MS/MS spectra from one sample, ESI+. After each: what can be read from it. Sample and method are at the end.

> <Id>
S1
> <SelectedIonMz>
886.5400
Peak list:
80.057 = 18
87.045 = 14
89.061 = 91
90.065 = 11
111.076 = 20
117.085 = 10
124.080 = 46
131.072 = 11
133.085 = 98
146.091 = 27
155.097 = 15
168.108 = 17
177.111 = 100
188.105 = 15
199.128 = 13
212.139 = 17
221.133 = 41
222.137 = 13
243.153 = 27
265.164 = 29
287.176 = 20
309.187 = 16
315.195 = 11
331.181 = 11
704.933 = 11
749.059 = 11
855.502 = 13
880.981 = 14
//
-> Precursor loses CH5N to 855.502. Fragments with one fitting formula: 89.061 C4H9O2+, 87.045 C4H7O2+. No confident formula. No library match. Retention 258 s.

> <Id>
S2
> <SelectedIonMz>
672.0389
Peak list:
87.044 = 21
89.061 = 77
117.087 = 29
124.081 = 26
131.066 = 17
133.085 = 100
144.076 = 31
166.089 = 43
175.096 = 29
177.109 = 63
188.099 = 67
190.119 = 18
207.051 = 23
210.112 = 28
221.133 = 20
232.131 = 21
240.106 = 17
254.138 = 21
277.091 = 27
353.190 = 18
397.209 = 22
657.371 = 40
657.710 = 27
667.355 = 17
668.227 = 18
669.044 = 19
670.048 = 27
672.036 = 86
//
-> Fragments with one fitting formula: 87.044 C4H7O2+. No confident formula. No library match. Retention 260 s.

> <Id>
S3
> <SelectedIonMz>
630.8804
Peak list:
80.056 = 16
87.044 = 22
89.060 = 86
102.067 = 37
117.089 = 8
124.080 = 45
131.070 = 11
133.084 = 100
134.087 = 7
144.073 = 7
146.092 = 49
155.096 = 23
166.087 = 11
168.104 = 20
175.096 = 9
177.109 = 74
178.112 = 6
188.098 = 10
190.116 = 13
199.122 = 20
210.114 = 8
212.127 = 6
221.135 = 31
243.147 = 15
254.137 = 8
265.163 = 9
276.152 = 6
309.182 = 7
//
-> Fragments with one fitting formula: 89.060 C4H9O2+, 87.044 C4H7O2+. No confident formula. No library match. Retention 261 s.

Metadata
Species: Homo sapiens
MS platform: impact
Preparation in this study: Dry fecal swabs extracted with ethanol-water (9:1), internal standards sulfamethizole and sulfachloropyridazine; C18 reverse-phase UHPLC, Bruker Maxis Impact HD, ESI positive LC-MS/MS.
Sample metadata: clinical group: healthy; material: feces; extract: ethanol-water (9:1); method: C18 reverse phase, ESI positive, Maxis Impact HD; time: day 12
Data set: Malawi Legume Study
